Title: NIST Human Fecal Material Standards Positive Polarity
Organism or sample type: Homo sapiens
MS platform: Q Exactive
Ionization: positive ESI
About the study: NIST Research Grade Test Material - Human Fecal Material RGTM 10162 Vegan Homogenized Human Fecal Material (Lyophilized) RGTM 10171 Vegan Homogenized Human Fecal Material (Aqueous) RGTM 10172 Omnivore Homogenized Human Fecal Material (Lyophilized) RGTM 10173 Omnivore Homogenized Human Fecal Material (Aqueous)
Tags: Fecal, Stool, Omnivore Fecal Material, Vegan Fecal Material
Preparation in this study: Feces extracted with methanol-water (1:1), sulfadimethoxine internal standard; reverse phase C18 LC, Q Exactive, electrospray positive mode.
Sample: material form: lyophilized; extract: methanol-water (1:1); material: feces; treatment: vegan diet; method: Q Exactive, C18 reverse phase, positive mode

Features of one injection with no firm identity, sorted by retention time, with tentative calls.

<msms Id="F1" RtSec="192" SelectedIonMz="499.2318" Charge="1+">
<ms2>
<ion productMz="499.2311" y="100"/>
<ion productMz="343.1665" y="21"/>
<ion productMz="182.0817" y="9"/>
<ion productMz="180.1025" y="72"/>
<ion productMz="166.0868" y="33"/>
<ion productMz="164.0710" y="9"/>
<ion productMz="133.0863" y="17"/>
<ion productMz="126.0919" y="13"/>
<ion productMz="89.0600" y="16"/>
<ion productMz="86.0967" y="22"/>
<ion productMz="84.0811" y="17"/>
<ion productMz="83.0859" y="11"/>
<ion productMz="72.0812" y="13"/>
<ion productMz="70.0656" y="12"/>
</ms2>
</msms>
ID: By mass alone: 133.0863 C6H13O3+, 126.0919 C7H12NO+, 89.0600 C4H9O2+, 86.0967 C5H12N+, 84.0811 C5H10N+, 83.0859 C6H11+, 72.0812 C4H10N+, 70.0656 C4H8N+. Commonly read as 133.0863 (polyethylene glycol unit), 89.0600 (polyethylene glycol unit), 86.0967 (leucine or isoleucine immonium), though other structures fit. No confident formula. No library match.

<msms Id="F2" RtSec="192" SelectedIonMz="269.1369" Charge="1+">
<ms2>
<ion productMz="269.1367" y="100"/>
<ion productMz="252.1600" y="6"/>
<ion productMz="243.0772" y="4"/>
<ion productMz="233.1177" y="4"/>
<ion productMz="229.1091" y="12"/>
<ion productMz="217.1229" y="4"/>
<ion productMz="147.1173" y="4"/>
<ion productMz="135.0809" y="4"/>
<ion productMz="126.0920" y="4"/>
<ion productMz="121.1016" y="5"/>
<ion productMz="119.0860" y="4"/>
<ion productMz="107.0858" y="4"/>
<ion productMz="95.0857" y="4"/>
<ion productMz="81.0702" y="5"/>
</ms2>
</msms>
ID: Composition C12H22NaO5+; not identified further. This ion alone may not settle the call.

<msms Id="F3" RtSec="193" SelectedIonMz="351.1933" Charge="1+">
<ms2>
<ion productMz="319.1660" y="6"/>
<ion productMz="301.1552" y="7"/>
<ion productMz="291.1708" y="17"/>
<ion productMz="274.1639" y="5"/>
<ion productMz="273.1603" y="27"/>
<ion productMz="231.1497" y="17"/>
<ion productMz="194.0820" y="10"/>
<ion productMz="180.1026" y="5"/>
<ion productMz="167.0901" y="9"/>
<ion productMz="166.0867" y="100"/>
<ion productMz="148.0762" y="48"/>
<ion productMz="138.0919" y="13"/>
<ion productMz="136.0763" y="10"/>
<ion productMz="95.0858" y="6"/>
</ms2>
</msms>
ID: Best ion formula, uncertain: C18H27N2O5+.

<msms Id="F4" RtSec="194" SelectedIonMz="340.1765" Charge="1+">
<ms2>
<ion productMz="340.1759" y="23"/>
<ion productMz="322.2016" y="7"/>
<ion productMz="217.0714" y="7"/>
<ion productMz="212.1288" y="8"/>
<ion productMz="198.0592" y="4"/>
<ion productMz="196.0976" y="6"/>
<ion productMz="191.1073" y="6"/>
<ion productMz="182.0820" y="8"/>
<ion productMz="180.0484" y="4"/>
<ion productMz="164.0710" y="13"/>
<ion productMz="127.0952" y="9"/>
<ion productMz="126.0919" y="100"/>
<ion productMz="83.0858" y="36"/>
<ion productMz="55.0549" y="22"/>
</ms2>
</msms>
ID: Best ion formula, uncertain: C17H26NO6+. This scan alone may not settle the call.

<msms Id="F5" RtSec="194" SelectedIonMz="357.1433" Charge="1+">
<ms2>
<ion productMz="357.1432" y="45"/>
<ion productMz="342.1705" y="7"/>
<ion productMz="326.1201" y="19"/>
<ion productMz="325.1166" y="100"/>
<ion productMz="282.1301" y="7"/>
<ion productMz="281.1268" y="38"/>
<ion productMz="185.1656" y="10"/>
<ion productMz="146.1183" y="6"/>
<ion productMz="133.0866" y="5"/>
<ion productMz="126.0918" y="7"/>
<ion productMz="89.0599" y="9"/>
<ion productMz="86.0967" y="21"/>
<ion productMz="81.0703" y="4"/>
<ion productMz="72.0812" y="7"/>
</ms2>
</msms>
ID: Precursor loses CH4O to 325.1166. C17H22N2NaO5+; most likely C17H22N2O5 as [M+Na]+. No structure assigned. This scan alone may not settle the call.

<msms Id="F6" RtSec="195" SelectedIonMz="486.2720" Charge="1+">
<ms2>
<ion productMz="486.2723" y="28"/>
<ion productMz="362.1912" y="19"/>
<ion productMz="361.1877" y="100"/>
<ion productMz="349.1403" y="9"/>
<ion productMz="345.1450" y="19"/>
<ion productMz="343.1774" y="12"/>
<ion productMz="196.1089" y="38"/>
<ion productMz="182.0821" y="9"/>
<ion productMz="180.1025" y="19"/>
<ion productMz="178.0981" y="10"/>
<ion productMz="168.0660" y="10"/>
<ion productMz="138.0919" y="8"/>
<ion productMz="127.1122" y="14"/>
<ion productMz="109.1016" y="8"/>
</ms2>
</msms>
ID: By mass alone: 168.0660 C8H10NO3+, 138.0919 C8H12NO+, 127.1122 C8H15O+, 109.1016 C8H13+. No confident formula. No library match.

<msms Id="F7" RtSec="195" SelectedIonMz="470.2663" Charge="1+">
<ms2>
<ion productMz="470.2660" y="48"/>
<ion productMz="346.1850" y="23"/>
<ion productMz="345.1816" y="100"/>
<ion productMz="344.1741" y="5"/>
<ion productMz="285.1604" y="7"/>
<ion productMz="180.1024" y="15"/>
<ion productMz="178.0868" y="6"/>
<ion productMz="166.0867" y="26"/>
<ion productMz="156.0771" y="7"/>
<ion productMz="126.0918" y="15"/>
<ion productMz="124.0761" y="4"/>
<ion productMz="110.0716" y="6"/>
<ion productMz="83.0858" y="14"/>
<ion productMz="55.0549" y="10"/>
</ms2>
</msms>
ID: Best ion formula, uncertain: C26H36N3O5+. May be an in-source fragment.

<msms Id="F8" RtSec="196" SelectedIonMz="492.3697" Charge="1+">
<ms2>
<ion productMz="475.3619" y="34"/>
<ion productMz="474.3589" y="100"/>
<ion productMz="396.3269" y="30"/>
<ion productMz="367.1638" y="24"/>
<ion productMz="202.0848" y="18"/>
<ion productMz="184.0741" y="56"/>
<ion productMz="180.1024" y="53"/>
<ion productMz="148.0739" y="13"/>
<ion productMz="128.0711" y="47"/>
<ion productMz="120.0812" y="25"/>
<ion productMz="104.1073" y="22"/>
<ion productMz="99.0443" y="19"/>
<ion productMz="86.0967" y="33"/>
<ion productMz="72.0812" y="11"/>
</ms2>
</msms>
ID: Precursor loses H2O to 474.3589. By mass alone: 128.0711 C6H10NO2+, 120.0812 C8H10N+, 104.1073 C5H14NO+, 99.0443 C5H7O2+, 86.0967 C5H12N+, 72.0812 C4H10N+. Commonly read as 120.0812 (phenylalanine immonium), 104.1073 (choline), though other structures fit. No confident formula. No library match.

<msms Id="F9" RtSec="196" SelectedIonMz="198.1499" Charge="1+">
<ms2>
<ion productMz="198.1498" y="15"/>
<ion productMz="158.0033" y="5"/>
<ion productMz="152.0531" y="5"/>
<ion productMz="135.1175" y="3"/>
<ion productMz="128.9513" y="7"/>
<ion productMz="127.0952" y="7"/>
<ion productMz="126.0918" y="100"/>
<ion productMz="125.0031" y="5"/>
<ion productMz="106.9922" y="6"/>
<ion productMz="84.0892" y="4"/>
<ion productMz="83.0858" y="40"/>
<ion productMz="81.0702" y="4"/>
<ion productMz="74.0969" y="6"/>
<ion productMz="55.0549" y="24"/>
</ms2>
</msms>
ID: Fragment formulas: 126.0918 C7H12NO+, 83.0858 C6H11+. Best ion formula, uncertain: C11H20NO2+.

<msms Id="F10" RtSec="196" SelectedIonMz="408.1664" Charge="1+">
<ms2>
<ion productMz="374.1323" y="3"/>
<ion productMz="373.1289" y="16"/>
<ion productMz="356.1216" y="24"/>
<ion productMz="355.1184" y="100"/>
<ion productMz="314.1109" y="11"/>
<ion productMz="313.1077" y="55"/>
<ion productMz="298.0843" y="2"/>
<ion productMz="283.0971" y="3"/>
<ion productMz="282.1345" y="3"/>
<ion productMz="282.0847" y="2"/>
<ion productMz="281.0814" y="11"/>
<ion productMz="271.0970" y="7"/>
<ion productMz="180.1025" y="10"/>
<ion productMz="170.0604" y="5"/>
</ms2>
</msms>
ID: Precursor loses H2O + NH3 to 373.1289. Fragment formulas: 373.1289 C20H21O7+, 355.1184 C20H19O6+, 313.1077 C18H17O5+. Tentatively COc1cc(CCC(=O)O)cc(-c2cc(CCC(=O)O)cc(OC)c2O)c1O (C20H22O8, [M+NH4]+).
Chance of each structure for C20H22O8 [M+NH4]+: COc1cc(CCC(=O)O)cc(-c2cc(CCC(=O)O)cc(OC)c2O)c1O 64%; not listed 36%

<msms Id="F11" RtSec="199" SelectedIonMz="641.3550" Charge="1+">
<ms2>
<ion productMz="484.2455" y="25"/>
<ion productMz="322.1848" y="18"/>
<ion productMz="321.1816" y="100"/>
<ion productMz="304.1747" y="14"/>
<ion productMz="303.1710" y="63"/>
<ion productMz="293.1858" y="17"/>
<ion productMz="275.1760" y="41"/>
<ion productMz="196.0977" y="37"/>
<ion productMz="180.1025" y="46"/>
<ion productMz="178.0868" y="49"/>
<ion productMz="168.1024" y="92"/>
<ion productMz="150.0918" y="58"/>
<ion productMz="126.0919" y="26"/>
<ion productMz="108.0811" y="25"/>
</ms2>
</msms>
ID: Best ion formula, uncertain: C34H49N4O8+. This ion alone may not settle the call.

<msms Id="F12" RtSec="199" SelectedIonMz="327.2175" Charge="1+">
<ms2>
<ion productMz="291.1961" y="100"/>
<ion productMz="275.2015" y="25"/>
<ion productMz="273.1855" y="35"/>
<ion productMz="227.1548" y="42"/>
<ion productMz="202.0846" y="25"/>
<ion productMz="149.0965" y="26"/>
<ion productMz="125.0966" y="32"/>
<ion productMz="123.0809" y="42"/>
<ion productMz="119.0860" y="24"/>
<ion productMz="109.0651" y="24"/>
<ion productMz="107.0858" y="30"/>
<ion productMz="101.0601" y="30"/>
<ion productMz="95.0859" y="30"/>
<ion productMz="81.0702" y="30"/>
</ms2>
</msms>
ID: Precursor loses 2 H2O to 291.1961, 3 H2O to 273.1855. C18H31O5+; most likely C18H30O5 as [M+H]+. No structure assigned.

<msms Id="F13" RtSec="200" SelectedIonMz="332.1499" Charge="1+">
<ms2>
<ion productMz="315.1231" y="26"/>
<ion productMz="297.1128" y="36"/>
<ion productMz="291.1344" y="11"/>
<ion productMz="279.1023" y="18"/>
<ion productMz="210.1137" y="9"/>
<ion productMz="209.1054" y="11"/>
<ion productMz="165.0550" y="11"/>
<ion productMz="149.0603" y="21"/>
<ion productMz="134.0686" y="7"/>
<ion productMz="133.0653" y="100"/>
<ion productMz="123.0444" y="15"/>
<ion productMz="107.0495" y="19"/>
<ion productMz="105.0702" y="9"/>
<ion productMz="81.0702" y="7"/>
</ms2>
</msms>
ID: Precursor loses NH3 to 315.1231, H2O + NH3 to 297.1128. Fragment formulas: 315.1231 C18H19O5+, 297.1128 C18H17O4+, 279.1023 C18H15O3+, 149.0603 C9H9O2+, 133.0653 C9H9O+, 107.0495 C7H7O+. C18H22NO5+; most likely C18H18O5 as [M+NH4]+. No structure assigned. Class: Furanoid lignans.
Chance of each structure for C18H18O5 [M+NH4]+: 5-Hydroxyenterolactone, O=C1OCC(Cc2cccc(O)c2)C1Cc1cc(O)cc(O)c1 16%; 4-Hydroxyenterolactone, O=C1OCC(Cc2cccc(O)c2)C1Cc1ccc(O)c(O)c1 9%; 2-Hydroxyenterolactone, O=C1OCC(Cc2cccc(O)c2)C1Cc1cccc(O)c1O 4%; not listed 71%

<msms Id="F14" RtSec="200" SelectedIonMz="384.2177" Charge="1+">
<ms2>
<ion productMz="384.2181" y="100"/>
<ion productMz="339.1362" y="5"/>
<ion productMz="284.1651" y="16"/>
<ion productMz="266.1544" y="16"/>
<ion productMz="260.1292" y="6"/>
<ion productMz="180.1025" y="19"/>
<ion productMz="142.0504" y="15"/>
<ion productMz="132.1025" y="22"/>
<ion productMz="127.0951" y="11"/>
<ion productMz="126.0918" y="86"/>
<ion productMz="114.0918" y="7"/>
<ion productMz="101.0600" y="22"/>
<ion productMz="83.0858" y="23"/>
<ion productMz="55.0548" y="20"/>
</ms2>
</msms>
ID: Best ion formula, uncertain: C23H30NO4+.

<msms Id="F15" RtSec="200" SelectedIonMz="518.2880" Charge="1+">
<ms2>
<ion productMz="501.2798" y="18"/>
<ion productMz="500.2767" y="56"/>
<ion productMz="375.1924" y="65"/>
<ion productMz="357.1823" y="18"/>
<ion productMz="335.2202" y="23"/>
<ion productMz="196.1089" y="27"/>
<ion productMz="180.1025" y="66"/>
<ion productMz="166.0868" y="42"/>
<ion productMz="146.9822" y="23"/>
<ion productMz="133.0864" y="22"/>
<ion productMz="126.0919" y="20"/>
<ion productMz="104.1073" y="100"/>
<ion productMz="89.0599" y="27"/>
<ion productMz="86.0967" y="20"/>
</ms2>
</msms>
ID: Precursor loses H2O to 500.2767. By mass alone: 133.0864 C6H13O3+, 126.0919 C7H12NO+, 104.1073 C5H14NO+, 89.0599 C4H9O2+, 86.0967 C5H12N+. Commonly read as 133.0864 (polyethylene glycol unit), 104.1073 (choline), 89.0599 (polyethylene glycol unit), though other structures fit. Tentative formulas, best first: C27H40N3O7+ (83% of fragment height). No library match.

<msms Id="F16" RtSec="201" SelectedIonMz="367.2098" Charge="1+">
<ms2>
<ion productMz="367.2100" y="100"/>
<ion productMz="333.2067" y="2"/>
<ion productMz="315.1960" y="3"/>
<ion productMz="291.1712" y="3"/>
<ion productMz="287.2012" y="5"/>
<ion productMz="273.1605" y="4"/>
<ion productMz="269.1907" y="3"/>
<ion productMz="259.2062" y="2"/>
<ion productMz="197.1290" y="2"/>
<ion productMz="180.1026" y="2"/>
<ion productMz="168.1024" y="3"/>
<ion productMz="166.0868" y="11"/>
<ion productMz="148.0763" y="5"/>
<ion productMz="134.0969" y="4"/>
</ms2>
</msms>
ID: Best ion formula, uncertain: C18H32NaO6+. This scan alone may not settle the call.

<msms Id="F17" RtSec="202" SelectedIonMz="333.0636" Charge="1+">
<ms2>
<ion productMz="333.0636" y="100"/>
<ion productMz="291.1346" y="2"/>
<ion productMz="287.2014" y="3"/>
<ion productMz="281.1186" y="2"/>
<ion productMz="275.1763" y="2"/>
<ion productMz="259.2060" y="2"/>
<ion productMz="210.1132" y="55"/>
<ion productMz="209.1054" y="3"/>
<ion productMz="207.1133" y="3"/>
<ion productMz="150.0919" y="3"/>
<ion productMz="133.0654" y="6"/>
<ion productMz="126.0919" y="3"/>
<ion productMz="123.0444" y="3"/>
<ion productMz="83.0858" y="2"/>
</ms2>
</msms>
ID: Best ion formula, uncertain: C12H14N4NaO4S+. This scan alone may not settle the call.

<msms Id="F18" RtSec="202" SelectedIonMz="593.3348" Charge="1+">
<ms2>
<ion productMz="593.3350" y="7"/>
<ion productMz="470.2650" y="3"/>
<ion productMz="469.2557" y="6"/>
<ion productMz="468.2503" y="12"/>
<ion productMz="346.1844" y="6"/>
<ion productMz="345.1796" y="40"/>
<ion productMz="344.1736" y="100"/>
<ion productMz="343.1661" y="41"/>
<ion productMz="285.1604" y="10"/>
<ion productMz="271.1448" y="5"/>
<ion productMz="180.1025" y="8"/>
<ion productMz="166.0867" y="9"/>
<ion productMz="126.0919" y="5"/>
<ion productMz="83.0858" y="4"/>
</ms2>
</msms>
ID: C33H45N4O6+; most likely C33H44N4O6 as [M+H]+. No structure assigned.
Chance of each structure for C33H44N4O6 [M+H]+: CCC1=C(C)C(Cc2[nH]c(C=C3N=C(CC4NC(=O)C(C)C4CC)C(C)=C3CCC(=O)O)c(CCC(=O)O)c2C)NC1=O (in silico) 16%; not listed 84%

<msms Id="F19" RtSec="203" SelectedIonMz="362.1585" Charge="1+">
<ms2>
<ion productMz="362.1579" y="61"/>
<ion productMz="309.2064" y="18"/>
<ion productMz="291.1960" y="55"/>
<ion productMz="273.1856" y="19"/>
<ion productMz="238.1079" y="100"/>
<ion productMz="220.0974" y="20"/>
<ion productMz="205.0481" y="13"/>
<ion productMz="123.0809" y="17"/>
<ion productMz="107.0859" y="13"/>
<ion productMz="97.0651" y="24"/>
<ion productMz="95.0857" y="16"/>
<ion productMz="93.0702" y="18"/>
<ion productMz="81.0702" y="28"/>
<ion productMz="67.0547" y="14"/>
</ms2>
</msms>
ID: Best ion formula, uncertain: C17H25NNaO6+. This ion alone may not settle the call.

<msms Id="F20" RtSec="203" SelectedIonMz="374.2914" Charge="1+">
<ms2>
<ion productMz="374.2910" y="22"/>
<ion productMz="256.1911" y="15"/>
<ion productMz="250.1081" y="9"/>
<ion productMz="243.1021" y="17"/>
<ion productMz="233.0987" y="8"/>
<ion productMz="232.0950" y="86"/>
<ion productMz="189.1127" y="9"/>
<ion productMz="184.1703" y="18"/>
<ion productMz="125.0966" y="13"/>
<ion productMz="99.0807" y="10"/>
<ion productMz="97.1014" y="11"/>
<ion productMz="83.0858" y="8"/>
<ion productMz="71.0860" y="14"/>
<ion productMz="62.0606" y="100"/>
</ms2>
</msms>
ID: Peaks explained: 256.1911 C14H26NO3+, 184.1703 C11H22NO+, 71.0860 C5H11+, 62.0606 C2H8NO+. Best ion formula, uncertain: C20H40NO5+.

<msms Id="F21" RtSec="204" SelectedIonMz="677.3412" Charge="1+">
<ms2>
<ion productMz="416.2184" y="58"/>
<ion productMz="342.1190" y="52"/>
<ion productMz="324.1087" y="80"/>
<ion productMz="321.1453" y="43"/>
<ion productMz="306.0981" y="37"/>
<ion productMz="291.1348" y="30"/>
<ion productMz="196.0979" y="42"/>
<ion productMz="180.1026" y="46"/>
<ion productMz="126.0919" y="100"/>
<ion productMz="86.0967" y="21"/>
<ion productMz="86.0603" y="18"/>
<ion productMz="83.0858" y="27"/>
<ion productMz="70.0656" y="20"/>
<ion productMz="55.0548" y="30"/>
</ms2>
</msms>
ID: By mass alone: 126.0919 C7H12NO+, 86.0967 C5H12N+, 86.0603 C4H8NO+, 83.0858 C6H11+, 70.0656 C4H8N+, 55.0548 C4H7+. Commonly read as 86.0967 (leucine or isoleucine immonium), 70.0656 (proline immonium), though other structures fit. Tentative formulas, best first: C33H49N4O11+ (100% of fragment height). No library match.

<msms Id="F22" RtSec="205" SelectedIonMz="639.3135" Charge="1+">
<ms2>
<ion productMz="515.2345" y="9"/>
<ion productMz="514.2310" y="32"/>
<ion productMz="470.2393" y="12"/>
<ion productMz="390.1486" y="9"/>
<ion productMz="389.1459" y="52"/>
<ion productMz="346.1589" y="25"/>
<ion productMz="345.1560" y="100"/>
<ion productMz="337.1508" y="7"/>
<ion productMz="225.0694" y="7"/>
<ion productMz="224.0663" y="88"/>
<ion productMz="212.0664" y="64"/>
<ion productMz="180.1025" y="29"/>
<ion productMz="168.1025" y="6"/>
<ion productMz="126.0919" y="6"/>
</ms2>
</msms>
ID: By mass alone: 168.1025 C9H14NO2+, 126.0919 C7H12NO+. No confident formula. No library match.

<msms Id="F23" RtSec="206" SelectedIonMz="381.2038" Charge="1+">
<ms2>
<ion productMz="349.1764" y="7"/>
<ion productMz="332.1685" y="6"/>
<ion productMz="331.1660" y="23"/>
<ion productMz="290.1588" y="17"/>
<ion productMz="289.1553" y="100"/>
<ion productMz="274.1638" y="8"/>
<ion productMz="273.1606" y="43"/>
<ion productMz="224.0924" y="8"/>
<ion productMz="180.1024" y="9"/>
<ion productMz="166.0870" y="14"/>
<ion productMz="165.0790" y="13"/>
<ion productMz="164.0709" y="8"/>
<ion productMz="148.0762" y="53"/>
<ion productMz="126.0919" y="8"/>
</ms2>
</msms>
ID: Reads as metal adduct ion.

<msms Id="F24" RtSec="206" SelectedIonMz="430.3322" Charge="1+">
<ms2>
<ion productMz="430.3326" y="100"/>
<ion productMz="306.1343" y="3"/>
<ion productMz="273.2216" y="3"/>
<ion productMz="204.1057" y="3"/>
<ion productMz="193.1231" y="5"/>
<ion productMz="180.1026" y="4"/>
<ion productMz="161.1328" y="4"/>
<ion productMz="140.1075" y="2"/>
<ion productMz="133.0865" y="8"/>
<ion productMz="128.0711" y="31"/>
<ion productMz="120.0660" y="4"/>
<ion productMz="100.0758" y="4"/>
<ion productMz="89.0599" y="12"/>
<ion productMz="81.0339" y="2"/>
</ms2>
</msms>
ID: C27H44NO3+; most likely C27H43NO3 as [M+H]+. No structure assigned.

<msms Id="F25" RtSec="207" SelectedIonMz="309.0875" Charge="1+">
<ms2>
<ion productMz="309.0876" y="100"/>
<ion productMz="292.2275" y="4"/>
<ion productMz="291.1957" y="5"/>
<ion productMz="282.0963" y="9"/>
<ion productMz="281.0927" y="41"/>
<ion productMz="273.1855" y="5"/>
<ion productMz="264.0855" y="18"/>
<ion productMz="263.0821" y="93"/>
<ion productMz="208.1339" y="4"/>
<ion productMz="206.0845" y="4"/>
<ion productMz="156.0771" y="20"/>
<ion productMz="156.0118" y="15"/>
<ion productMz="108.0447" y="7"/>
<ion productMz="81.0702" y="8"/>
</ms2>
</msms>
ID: Precursor loses CO to 281.0927, CH2O2 to 263.0821. Fragment formulas: 281.0927 C16H13N2O3+, 263.0821 C16H11N2O2+, 108.0447 C6H6NO+. [M+H]+ of C17H12N2O4, probably Flazin, O=C(O)c1cc2c([nH]c3ccccc32)c(-c2ccc(CO)o2)n1.
Chance of each structure for C17H12N2O4 [M+H]+: Flazin, O=C(O)c1cc2c([nH]c3ccccc32)c(-c2ccc(CO)o2)n1 77%; not listed 23%

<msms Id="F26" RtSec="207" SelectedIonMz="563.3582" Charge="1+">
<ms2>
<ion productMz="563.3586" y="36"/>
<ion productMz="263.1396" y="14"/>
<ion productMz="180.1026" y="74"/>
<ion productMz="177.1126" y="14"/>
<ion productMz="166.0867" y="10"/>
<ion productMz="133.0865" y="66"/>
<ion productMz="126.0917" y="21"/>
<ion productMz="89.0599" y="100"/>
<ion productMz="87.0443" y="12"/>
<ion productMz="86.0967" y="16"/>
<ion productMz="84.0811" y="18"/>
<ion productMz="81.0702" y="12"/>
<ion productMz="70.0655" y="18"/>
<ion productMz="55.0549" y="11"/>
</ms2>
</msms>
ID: By mass alone: 133.0865 C6H13O3+, 126.0917 C7H12NO+, 89.0599 C4H9O2+, 87.0443 C4H7O2+, 86.0967 C5H12N+, 84.0811 C5H10N+, 81.0702 C6H9+, 70.0655 C4H8N+. Commonly read as 133.0865 (polyethylene glycol unit), 89.0599 (polyethylene glycol unit), 86.0967 (leucine or isoleucine immonium), though other structures fit. No confident formula. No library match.

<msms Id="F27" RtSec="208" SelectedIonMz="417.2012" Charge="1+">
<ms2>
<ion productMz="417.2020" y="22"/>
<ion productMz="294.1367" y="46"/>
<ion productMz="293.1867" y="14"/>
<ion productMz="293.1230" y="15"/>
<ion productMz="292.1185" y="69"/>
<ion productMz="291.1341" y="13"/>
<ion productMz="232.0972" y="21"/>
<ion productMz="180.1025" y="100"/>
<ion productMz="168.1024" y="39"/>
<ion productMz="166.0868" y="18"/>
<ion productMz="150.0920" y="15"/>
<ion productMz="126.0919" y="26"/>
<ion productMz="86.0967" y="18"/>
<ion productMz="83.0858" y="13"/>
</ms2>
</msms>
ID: By mass alone: 150.0920 C9H12NO+, 126.0919 C7H12NO+, 86.0967 C5H12N+, 83.0858 C6H11+. Commonly read as 86.0967 (leucine or isoleucine immonium), though other structures fit. No confident formula. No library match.

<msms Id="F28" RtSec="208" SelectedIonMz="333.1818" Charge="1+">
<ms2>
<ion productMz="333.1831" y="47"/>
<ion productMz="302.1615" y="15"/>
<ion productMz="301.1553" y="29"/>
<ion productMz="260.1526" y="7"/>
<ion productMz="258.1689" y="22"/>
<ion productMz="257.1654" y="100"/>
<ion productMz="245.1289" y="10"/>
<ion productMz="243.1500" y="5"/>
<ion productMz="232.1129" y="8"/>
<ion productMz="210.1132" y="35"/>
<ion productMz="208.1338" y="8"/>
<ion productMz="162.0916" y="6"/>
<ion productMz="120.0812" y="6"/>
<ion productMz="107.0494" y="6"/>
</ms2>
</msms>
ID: Precursor loses CH4O to 301.1553. C18H25N2O4+; most likely C18H24N2O4 as [M+H]+. No structure assigned. This scan alone may not settle the call.

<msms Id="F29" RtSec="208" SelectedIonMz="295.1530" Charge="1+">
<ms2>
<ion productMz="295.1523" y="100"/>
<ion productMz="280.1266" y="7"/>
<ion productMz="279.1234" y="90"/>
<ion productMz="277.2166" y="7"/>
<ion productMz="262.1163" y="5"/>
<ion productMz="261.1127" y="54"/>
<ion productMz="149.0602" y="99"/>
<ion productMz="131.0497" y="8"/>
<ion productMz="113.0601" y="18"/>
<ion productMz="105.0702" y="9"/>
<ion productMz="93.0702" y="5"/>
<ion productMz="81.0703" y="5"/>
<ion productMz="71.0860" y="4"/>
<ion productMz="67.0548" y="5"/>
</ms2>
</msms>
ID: By mass alone: 113.0601 C6H9O2+, 105.0702 C8H9+, 93.0702 C7H9+, 81.0703 C6H9+. No confident formula. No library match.
